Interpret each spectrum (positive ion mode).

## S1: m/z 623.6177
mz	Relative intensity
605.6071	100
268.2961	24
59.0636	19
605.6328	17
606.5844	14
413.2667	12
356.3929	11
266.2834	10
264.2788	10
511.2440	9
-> Losses from the precursor: H2O to 605.6071. Ranked ion formulas (unconfirmed): C38H79N4O2+ (score 0.11, explains 32%). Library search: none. Observed at 527 s.

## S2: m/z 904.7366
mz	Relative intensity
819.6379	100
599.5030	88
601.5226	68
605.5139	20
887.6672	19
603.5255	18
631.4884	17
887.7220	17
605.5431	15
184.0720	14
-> Best ion formula, uncertain: C58H98NO6+. (p = 0.79). Observed at 567 s.
Annotated peaks: 184.0720: C9H12O4+• | 599.5030: C39H67O4+ | 605.5139: C38H69O5+ | 819.6379: C52H85NO6+•

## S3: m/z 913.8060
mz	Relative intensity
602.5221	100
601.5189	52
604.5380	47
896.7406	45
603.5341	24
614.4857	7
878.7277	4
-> Best ion formula, uncertain: C58H106NO6+. The selected precursor is its M+1 isotope peak. Observed at 587 s.

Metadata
Sample origin: Homo sapiens
Material: plasma
Clinical group: Pre-diabetic
Neuropathy: no neuropathy
Method: reversed-phase LC-MS QTOF positive mode
Title: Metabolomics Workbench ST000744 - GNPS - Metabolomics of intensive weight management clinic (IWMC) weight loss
